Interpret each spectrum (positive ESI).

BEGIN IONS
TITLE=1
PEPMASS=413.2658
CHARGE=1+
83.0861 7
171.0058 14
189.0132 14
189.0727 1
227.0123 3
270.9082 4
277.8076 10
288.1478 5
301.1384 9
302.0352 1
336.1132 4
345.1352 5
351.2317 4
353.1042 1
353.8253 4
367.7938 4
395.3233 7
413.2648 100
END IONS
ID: Tentatively Diisooctyl phthalate, CC(C)CCCCCOC(=O)c1ccccc1C(=O)OCCCCCC(C)C or a related isomer (C24H38O4, [M+Na]+).

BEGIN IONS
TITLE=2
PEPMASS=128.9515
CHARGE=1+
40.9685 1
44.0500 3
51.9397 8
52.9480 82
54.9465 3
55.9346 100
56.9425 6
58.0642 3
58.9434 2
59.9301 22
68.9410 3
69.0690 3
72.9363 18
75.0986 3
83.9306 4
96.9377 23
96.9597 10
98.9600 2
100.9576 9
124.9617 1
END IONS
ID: Likely inorganic or metal-containing ion. Estimated probability 0.80.

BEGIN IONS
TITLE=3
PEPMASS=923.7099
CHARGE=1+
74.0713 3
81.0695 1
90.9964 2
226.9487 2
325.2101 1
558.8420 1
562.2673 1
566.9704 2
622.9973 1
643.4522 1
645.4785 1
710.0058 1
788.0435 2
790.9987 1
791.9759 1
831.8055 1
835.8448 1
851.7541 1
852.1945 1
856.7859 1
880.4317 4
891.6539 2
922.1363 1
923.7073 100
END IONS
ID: Fragments with one fitting formula: 81.0695 C6H9+, 74.0713 C2H8N3+.

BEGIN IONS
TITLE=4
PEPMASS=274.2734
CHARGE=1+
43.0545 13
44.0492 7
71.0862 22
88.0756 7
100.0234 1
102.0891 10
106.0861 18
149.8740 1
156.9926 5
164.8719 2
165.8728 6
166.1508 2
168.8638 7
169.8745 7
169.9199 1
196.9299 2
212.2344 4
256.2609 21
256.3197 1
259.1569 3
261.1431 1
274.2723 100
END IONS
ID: Fragments with one fitting formula: 106.0861 C4H12NO2+, 88.0756 C4H10NO+, 71.0862 C5H11+, 44.0492 C2H6N+, 43.0545 C3H7+.

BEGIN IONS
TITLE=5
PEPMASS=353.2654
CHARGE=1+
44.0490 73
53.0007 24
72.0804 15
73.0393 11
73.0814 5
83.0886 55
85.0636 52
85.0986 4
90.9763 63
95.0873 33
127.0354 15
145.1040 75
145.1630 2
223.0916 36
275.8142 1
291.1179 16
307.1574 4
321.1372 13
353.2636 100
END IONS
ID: Fragments with one fitting formula: 73.0393 C2H5N2O+, 72.0804 C4H10N+, 44.0490 C2H6N+.

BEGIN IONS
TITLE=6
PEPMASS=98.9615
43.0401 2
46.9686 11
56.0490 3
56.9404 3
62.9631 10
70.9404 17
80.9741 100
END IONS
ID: Likely inorganic or metal-containing ion. Estimated probability 0.80.

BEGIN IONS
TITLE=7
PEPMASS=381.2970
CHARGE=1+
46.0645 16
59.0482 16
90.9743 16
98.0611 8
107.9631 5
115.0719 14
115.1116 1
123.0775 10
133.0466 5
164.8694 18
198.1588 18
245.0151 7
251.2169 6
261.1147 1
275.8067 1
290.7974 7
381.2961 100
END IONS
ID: Fragments with one fitting formula: 59.0482 C3H7O+, 46.0645 C2H8N+.

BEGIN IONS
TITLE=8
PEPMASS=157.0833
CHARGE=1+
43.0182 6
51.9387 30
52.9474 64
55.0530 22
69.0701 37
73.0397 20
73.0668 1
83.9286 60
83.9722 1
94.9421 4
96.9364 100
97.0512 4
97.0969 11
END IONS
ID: Likely inorganic or metal-containing ion. Estimated probability 0.80.

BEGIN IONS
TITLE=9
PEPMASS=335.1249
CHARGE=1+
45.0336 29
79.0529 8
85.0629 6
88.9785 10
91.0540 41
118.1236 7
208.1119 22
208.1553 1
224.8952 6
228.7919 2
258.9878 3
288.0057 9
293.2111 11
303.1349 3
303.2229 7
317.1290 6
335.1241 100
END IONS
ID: Fragments with one fitting formula: 91.0540 C7H7+, 45.0336 C2H5O+. Commonly read as 91.0540 (benzyl or tropylium), though other structures fit.

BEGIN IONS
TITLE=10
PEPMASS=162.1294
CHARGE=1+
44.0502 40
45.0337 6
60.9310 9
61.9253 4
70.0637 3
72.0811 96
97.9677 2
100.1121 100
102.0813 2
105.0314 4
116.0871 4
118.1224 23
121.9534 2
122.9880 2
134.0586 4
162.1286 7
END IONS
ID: Fragments with one fitting formula: 100.1121 C6H14N+, 72.0811 C4H10N+, 44.0502 C2H6N+.

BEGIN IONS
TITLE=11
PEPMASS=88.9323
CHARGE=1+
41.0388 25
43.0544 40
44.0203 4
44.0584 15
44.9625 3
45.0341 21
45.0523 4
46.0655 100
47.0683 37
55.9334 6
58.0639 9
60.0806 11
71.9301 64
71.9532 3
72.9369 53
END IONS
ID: Probably not a sample metabolite as such: iron adduct ion, FeHO2+. Estimated probability 0.97.

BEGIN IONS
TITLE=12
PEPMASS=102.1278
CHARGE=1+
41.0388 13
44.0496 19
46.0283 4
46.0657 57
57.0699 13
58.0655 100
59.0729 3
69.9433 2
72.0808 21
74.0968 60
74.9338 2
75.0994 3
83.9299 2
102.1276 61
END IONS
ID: Likely Triethylamine, CCN(CC)CC (C6H15N, [M+H]+). Likely class: Organonitrogen compounds. Estimated probability 0.80.
Peak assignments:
- m/z 102.1276 precursor
- m/z 74.0968 C4H12N+ (loss of C2H4)
- m/z 72.0808 C4H10N+ (loss of C2H6)
- m/z 58.0655 C3H8N+ (loss of C3H8)
- m/z 57.0699 C4H9+ (loss of C2H7N)
- m/z 46.0657 C2H8N+ (loss of C4H8)
- m/z 44.0496 C2H6N+ (loss of C4H10)
- m/z 41.0388 C3H5+ (loss of C3H11N)
Candidates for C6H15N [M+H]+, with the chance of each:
- Triethylamine, CCN(CC)CC 0.80
- not listed 0.20

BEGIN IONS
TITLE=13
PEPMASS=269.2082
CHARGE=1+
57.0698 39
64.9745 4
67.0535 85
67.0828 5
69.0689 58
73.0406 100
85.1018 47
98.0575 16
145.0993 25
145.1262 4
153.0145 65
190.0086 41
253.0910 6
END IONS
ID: Fragments with one fitting formula: 85.1018 C6H13+, 69.0689 C5H9+, 67.0535 C5H7+, 57.0698 C4H9+.

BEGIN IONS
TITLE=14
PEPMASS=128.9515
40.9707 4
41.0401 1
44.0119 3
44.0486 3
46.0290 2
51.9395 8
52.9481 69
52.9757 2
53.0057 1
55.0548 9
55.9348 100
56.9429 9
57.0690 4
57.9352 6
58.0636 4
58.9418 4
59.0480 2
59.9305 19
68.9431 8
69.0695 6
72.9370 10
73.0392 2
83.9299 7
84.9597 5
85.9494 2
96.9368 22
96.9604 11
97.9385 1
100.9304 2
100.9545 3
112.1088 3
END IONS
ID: Likely inorganic or metal-containing ion. Estimated probability 0.80.

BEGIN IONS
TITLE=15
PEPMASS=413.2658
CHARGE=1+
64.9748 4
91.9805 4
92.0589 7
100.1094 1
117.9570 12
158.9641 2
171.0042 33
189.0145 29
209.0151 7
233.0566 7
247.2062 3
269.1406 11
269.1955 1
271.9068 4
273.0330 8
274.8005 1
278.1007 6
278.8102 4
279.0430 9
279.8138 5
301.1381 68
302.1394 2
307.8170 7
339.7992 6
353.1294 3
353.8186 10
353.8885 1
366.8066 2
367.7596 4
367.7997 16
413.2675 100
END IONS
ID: The ion is C24H38NaO4+.

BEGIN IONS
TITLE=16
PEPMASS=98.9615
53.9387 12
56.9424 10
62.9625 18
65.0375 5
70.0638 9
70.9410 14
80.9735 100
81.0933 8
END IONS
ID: Likely inorganic or metal-containing ion. Estimated probability 0.80.

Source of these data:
Species: Homo sapiens
Acquired on: 6545 Q-TOF LC/MS
Study: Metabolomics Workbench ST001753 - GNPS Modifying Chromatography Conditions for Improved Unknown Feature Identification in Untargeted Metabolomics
